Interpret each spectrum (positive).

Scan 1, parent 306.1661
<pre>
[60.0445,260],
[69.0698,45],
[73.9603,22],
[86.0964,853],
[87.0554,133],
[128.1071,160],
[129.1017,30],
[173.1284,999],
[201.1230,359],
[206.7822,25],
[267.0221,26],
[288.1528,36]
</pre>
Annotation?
Main product ions: 201.1230 C9H17N2O3+, 173.1284 C8H17N2O2+, 86.0964 C5H12N+. C12H24N3O6+; most likely C12H23N3O6 as [M+H]+. No structure assigned. Observed at 75 s.
Ranked candidates for C12H23N3O6 [M+H]+: Ser-Leu-Ser, CC(C)CC(NC(=O)C(N)CO)C(=O)NC(CO)C(=O)O (0.16); Ser-Ile-Ser, CCC(C)C(NC(=O)C(N)CO)C(=O)NC(CO)C(=O)O (0.04); none of these (0.80)

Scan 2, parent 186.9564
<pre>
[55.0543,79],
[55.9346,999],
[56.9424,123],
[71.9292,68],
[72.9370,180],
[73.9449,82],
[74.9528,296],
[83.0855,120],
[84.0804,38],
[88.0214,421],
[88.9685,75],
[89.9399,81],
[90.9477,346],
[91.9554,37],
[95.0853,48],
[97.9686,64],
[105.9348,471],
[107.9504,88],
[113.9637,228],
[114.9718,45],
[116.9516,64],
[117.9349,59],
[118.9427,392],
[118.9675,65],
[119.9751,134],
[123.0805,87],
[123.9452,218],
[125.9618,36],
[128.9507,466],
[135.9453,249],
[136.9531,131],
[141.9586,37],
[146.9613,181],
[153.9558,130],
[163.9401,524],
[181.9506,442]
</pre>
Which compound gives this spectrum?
Reads as inorganic or metal-containing ion. Observed at 75 s.

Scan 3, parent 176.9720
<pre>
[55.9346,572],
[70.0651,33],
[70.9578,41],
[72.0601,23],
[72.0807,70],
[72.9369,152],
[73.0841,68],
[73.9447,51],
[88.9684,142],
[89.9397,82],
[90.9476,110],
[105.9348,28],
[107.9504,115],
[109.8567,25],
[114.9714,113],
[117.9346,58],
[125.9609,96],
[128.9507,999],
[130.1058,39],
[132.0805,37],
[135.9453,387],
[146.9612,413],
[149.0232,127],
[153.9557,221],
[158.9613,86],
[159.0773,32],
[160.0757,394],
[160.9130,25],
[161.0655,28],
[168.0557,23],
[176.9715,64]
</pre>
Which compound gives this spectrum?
Reads as inorganic or metal-containing ion. Observed at 74 s.

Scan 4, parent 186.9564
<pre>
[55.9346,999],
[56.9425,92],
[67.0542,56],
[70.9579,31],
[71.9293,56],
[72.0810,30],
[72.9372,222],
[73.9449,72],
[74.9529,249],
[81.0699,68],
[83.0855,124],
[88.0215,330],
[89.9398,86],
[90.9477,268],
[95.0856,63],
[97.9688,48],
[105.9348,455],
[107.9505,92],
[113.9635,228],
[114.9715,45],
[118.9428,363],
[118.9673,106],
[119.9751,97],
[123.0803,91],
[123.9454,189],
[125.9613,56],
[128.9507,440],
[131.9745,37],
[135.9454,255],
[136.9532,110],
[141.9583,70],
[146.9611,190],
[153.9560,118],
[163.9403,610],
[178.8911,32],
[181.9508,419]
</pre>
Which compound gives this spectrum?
Reads as inorganic or metal-containing ion. Observed at 79 s.

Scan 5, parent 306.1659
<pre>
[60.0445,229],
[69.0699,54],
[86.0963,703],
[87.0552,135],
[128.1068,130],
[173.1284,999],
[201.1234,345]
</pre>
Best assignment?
Fragment formulas: 201.1234 C9H17N2O3+, 173.1284 C8H17N2O2+, 86.0963 C5H12N+, 60.0445 C2H6NO+. C12H24N3O6+; most likely C12H23N3O6 as [M+H]+. No structure assigned. Observed at 79 s.
Ranked candidates for C12H23N3O6 [M+H]+: Ser-Leu-Ser, CC(C)CC(NC(=O)C(N)CO)C(=O)NC(CO)C(=O)O (0.16); Ser-Ile-Ser, CCC(C)C(NC(=O)C(N)CO)C(=O)NC(CO)C(=O)O (0.04); none of these (0.80)

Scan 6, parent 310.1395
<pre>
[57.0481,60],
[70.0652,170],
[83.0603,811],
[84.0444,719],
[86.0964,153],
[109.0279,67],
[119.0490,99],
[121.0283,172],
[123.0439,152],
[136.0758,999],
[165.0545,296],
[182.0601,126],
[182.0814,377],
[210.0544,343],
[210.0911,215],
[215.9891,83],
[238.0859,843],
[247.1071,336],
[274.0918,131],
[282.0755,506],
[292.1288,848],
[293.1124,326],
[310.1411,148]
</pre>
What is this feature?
Tentatively Gln-Tyr, NC(=O)CCC(N)C(=O)NC(Cc1ccc(O)cc1)C(=O)O or a related isomer (C14H19N3O5, [M+H]+). This scan alone may not settle the call. Observed at 77 s.
Ranked candidates for C14H19N3O5 [M+H]+: Gln-Tyr, NC(=O)CCC(N)C(=O)NC(Cc1ccc(O)cc1)C(=O)O (0.61); none of these (0.39)

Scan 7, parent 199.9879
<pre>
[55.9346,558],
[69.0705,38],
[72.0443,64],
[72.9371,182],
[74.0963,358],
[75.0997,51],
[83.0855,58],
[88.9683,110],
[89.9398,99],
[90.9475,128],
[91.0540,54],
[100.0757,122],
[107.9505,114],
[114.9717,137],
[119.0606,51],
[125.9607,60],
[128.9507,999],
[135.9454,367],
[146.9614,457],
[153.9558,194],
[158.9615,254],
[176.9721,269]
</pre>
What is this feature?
Reads as inorganic or metal-containing ion. Observed at 80 s.

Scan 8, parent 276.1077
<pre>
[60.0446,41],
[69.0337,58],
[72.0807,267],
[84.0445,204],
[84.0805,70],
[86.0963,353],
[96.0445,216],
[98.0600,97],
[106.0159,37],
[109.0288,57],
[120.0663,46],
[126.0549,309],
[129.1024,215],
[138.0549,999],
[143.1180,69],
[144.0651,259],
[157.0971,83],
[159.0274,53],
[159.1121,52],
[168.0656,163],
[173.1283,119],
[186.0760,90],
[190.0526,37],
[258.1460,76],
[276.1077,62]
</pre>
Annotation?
Tentatively N-Acetylmuramic Acid, CC(=O)NC1C(O)OC(CO)C(O)C1OC(C)C(=O)O (C11H19NO8, [M+H-H2O]+). Observed at 73 s.
Ranked candidates: N-Acetylmuramic Acid, CC(=O)NC1C(O)OC(CO)C(O)C1OC(C)C(=O)O as [M+H-H2O]+ (0.69); CC(O)=NC1C2OCC(O2)C(O)C1OC(C)C(=O)O as [M+H]+ (0.18); none of these (0.13)

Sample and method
Sample origin: Mus musculus
MS platform: Q Exactive
Data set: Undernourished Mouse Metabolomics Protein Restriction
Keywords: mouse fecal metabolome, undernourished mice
